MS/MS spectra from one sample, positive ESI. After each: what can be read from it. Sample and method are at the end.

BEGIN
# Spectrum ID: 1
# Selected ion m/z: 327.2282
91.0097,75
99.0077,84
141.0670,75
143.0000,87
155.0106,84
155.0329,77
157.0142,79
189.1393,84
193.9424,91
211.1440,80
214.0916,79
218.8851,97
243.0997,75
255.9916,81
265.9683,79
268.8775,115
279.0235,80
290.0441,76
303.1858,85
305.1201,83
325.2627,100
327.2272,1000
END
Tentative composition C20H32NaO2+. This scan alone may not settle the call. tR 591 s.

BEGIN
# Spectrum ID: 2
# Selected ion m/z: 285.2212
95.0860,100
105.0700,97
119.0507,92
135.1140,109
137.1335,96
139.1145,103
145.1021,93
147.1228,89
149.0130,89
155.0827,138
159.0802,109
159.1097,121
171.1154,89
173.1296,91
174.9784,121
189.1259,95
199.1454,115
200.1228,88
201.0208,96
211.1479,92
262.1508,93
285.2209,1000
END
Tentative composition C20H29O+. This scan alone may not settle the call. tR 668 s.

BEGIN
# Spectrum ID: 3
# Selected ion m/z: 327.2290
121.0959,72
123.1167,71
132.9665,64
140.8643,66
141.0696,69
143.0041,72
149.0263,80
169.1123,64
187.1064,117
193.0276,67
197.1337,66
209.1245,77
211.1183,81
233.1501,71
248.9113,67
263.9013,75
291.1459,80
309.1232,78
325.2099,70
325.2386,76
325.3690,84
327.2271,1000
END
Ion formula C20H32NaO2+; adduct and structure open. Another ion of the same compound would help confirm this. tR 626 s.

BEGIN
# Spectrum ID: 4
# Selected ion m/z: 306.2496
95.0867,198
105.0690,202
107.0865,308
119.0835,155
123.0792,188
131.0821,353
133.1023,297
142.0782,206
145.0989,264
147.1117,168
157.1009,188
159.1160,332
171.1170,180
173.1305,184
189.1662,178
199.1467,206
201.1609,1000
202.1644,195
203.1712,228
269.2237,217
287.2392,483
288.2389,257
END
Tentative composition C20H33O2+. What was isolated is the M+1 isotope of that ion. tR 627 s.

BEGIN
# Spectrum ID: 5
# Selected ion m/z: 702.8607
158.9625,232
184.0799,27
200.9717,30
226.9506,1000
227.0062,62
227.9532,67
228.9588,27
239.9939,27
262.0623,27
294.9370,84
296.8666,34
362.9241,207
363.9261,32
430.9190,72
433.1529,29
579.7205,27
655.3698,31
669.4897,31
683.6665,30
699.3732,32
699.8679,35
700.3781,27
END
Likely salt cluster ion: C7H14O21P2Na9+. This scan alone may not settle the call. Confidence 0.77. tR 973 s.

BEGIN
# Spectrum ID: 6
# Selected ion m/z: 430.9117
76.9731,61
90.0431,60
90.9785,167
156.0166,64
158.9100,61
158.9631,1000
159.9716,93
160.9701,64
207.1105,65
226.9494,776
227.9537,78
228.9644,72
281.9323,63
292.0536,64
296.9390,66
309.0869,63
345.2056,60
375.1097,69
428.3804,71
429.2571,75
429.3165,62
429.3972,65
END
Reads as inorganic or metal-containing ion. This scan alone may not settle the call. Confidence 0.68. tR 970 s.

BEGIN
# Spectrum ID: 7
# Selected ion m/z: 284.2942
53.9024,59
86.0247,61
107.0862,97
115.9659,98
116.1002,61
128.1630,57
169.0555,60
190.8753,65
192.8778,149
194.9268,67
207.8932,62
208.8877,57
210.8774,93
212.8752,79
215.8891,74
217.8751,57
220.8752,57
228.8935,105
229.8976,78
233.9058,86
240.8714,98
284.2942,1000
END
Tentative composition C18H38NO+. tR 757 s.

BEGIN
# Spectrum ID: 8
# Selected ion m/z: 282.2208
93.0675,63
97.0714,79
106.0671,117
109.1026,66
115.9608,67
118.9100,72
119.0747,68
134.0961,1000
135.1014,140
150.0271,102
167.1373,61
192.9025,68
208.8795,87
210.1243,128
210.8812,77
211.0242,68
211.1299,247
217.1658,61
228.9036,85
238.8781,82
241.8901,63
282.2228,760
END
Tentative composition C20H28N+. Class: Benzene and substituted derivatives. Confidence 0.67. tR 740 s.
Fragment ions: m/z 282.2228 C20H28N+ precursor | m/z 134.0961 C9H12N+ | m/z 109.1026 C8H13+ | m/z 106.0671 C7H8N+
Ranked candidates for C20H27N [M+H]+: DBDPA, CC(C)(C)c1ccc(Nc2ccc(C(C)(C)C)cc2)cc1: 43% | N-phenyl-4-(2,4,4-trimethylpentan-2-yl)aniline, CC(C)(C)CC(C)(C)c1ccc(Nc2ccccc2)cc1: 16% | other: 41%

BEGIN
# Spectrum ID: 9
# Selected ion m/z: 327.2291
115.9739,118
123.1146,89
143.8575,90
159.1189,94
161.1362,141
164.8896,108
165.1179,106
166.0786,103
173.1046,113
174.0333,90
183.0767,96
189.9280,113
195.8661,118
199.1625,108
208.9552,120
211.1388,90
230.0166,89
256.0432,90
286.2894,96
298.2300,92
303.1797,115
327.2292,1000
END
Tentative composition C20H32NaO2+. Another ion of the same compound would help confirm this. tR 659 s.

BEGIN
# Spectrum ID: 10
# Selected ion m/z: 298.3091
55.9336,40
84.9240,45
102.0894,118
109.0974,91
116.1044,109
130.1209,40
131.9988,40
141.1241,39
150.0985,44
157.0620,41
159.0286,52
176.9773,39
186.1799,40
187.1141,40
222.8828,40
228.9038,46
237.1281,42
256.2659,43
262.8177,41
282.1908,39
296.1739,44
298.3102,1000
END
Tentative composition C19H40NO+. tR 777 s.

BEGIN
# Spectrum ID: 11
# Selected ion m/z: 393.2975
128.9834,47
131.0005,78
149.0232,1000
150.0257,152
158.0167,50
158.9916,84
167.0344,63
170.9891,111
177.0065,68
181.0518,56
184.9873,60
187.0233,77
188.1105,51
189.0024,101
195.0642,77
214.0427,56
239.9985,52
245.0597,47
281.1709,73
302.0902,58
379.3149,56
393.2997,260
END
Tentative composition C22H42NaO4+. This scan alone may not settle the call. tR 807 s.

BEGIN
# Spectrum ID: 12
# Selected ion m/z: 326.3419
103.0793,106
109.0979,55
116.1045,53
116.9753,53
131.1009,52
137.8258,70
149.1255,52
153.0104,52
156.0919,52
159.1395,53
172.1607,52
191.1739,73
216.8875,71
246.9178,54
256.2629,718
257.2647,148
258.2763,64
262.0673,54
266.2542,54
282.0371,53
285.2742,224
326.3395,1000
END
Tentative composition C21H44NO+. Confidence 0.58. tR 795 s.
Fragment ions: m/z 326.3395 C21H44NO+ precursor | m/z 258.2763 C16H36NO+ (C5H8 lost) | m/z 256.2629 C16H34NO+ (C5H10 lost)

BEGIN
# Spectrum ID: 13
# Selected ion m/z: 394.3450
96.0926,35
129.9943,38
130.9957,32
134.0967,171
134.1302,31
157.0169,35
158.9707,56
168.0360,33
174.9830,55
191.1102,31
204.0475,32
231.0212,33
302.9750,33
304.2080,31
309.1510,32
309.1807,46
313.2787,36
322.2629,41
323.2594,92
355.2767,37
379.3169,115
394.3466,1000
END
Ion formula C28H44N+; adduct and structure open. This scan alone may not settle the call. tR 847 s.

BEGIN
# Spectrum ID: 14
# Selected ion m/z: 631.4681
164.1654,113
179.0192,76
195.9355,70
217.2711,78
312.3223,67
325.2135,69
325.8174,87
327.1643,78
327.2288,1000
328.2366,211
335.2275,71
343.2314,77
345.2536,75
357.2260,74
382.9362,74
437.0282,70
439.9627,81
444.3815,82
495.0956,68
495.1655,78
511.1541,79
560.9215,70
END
Tentative composition C40H64NaO4+. Confidence 0.58. tR 632 s.

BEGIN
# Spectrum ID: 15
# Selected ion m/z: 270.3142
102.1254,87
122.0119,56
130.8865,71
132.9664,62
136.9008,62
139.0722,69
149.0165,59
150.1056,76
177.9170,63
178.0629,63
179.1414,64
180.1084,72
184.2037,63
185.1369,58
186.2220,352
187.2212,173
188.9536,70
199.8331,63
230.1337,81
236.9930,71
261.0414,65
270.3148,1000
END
Tentative composition C18H40N+. tR 498 s.

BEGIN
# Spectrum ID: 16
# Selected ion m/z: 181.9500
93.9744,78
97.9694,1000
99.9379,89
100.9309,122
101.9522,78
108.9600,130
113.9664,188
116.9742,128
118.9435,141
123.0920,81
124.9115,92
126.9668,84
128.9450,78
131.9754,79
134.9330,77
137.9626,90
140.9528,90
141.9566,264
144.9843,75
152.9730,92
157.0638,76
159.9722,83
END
Reads as inorganic or metal-containing ion. This scan alone may not settle the call. Confidence 0.78. tR 1009 s.

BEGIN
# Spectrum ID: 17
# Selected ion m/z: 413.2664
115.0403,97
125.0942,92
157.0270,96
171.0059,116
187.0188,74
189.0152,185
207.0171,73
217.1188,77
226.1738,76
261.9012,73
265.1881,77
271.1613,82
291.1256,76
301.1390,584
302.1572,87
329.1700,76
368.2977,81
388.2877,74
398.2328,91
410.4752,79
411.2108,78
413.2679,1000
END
Tentative composition C24H38NaO4+. tR 809 s.

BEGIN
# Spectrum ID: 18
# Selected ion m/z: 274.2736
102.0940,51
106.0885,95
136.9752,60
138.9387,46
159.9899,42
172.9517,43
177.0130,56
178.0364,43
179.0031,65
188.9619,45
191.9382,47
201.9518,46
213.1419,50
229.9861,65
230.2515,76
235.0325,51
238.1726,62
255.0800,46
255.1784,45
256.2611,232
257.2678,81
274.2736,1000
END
Tentative composition C16H36NO2+. tR 419 s.

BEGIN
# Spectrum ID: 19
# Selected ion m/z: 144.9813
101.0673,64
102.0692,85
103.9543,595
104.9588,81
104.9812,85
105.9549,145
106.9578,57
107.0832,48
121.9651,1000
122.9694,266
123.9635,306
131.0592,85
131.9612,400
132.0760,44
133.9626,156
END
Reads as inorganic or metal-containing ion. Confidence 0.80. tR 968 s.

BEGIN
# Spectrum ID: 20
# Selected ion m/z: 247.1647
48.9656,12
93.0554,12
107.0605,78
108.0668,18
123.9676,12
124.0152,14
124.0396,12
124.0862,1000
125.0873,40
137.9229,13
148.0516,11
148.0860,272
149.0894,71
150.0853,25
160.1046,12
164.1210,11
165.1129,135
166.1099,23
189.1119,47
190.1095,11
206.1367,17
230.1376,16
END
Tentative composition C12H19N6+. Confidence 0.74. tR 972 s.
Fragment ions: m/z 189.1119 C10H13N4+ (C2H6N2 lost) | m/z 165.1129 C8H13N4+ (C4H6N2 lost) | m/z 148.0860 C8H10N3+ (C4H9N3 lost) | m/z 124.0862 C6H10N3+ | m/z 107.0605 C6H7N2+

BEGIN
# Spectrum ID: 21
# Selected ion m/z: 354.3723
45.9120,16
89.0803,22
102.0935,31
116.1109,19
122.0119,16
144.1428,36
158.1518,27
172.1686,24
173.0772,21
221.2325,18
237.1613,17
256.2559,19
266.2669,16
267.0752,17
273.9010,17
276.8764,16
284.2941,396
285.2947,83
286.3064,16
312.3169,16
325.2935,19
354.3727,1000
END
[M+H]+ of C23H47NO; probably amylamine-C18:0, CCCCCCCCCCCCCCCCCC(=O)NCCCCC or a near isomer. Class: Fatty Acyls. Confidence 0.75. tR 833 s.
Fragment ions: m/z 354.3727 C23H48NO+ precursor | m/z 284.2941 C18H38NO+ (C5H10 lost) | m/z 172.1686 C10H22NO+
Ranked candidates for C23H47NO [M+H]+: amylamine-C18:0, CCCCCCCCCCCCCCCCCC(=O)NCCCCC: 10% | N-(3-methylbutyl)octadecanamide, CCCCCCCCCCCCCCCCCC(=O)NCCC(C)C: 6% | N-octadecylpentanamide, CCCCCCCCCCCCCCCCCCNC(=O)CCCC: 3% | other: 81%

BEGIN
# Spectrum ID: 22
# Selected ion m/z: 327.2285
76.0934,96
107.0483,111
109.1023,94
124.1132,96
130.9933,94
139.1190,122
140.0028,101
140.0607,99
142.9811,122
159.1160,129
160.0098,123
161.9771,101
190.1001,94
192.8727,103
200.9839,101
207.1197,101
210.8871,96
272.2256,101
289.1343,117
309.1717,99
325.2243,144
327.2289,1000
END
Tentative composition C22H31O2+. This scan alone may not settle the call. tR 719 s.

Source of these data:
Organism: Homo sapiens
MS platform: maXis
Run details: a blank or control run
Study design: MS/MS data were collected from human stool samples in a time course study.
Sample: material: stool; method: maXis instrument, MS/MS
Title: Human Stool Study from Human Stool
